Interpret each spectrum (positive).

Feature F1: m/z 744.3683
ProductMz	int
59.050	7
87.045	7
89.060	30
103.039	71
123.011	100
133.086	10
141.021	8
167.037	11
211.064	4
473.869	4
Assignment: Low-mass fragments fit 133.086 C6H13O3+, 103.039 C4H7O3+, 89.060 C4H9O2+. Commonly read as 89.060 (polyethylene glycol unit), though other structures fit. Tentative formulas, best first: C29H62NO18S+ (score 0.15, explains 77%). Elutes at 263 s.

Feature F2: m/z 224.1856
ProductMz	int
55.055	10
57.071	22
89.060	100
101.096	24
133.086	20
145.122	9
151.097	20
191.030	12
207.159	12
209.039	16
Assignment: [M+NH4]+ of C10H22O4, probably Triethylene glycol monobutyl ether, CCCCOCCOCCOCCO. Likely class: Organooxygen compounds. Confidence 0.77. Elutes at 266 s.
Annotated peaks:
55.055 = C4H7+
57.071 = C4H9+ from *CCCC
89.060 = C4H9O2+ from *CCOCCO
101.096 = C6H13O+ from *CCOCCCC
145.122 = C8H17O2+ from *CCOCCOCCCC
151.097 = C6H15O4+ from *OCCOCCOCCO
207.159 = C10H23O4+ (loss of NH3)
Candidates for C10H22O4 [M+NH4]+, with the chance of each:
Triethylene glycol monobutyl ether, CCCCOCCOCCOCCO (77%)
not listed (23%)

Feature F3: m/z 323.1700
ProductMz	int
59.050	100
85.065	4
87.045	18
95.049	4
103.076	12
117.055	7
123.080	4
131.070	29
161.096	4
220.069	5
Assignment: Likely formula C14H26O8 ([M+H]+, ion C14H27O8+). Confidence 0.89. Elutes at 266 s.
Annotated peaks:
59.050 = C3H7O+
85.065 = C5H9O+
87.045 = C4H7O2+
103.076 = C5H11O2+
117.055 = C5H9O3+
131.070 = C6H11O3+

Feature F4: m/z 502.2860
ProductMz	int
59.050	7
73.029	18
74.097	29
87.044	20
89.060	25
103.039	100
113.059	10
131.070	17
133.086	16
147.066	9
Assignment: Tentative composition C21H44NO12+. This spectrum alone may not be enough to confirm it. Confidence 0.75. Elutes at 268 s.
Annotated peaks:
59.050 = C3H7O+
73.029 = C3H5O2+
87.044 = C4H7O2+
89.060 = C4H9O2+
103.039 = C4H7O3+
113.059 = C6H9O2+
131.070 = C6H11O3+
133.086 = C6H13O3+
147.066 = C6H11O4+

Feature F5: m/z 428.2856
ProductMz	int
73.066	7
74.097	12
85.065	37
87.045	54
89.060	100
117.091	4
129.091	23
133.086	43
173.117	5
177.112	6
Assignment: [M+NH4]+ of C19H38O9; best candidate, uncertain: C=CCOCCOCCOCCOCCOCCOCCOCCOCCO. Likely class: Organooxygen compounds. Confidence 0.61. Elutes at 269 s.
Annotated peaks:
73.066 = C4H9O+
85.065 = C5H9O+
87.045 = C4H7O2+
89.060 = C4H9O2+
129.091 = C7H13O2+
133.086 = C6H13O3+
173.117 = C9H17O3+
177.112 = C8H17O4+
Candidates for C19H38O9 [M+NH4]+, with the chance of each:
C=CCOCCOCCOCCOCCOCCOCCOCCOCCO (61%)
C=C(C)OCCOCCOCCOCCOCCOCCOCCOCCO (5%)
not listed (34%)

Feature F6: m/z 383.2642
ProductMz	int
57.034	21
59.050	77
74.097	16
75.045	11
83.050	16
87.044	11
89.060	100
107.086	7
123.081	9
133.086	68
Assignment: Likely formula C18H38O8 ([M+H]+, ion C18H39O8+). Likely class: Organooxygen compounds. Confidence 0.74. Elutes at 270 s.
Annotated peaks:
57.034 = C3H5O+
59.050 = C3H7O+
75.045 = C3H7O2+
83.050 = C5H7O+
87.044 = C4H7O2+
89.060 = C4H9O2+
107.086 = C8H11+
123.081 = C8H11O+
133.086 = C6H13O3+

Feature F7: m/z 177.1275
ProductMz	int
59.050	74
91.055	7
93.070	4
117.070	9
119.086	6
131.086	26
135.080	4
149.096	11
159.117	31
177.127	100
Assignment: Likely formula C12H16O ([M+H]+, ion C12H17O+). Confidence 0.82. Elutes at 270 s.
Annotated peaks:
59.050 = C3H7O+
91.055 = C7H7+ (loss of C5H10O)
93.070 = C7H9+ (loss of C5H8O)
117.070 = C9H9+ (loss of C3H8O)
119.086 = C9H11+ (loss of C3H6O)
131.086 = C10H11+ (loss of C2H6O)
135.080 = C9H11O+ (loss of C3H6)
149.096 = C10H13O+ (loss of C2H4)
159.117 = C12H15+ (loss of H2O)
177.127 = C12H17O+ (precursor)

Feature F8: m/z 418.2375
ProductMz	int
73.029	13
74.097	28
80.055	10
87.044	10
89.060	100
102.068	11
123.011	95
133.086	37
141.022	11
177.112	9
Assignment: Low-mass fragments fit 133.086 C6H13O3+, 89.060 C4H9O2+, 87.044 C4H7O2+, 73.029 C3H5O2+. Commonly read as 133.086 (polyethylene glycol unit), 89.060 (polyethylene glycol unit), though other structures fit. Tentative formulas, best first: C19H36N3O5S+ (score 0.09, explains 66%). Elutes at 271 s.

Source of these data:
Source given for the study: environmental samples
Mass spectrometer: Q Exactive HF
Preparation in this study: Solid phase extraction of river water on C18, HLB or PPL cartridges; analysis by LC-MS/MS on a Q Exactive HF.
Extract: PPL solid phase extraction
Material: river water dissolved organic matter
Data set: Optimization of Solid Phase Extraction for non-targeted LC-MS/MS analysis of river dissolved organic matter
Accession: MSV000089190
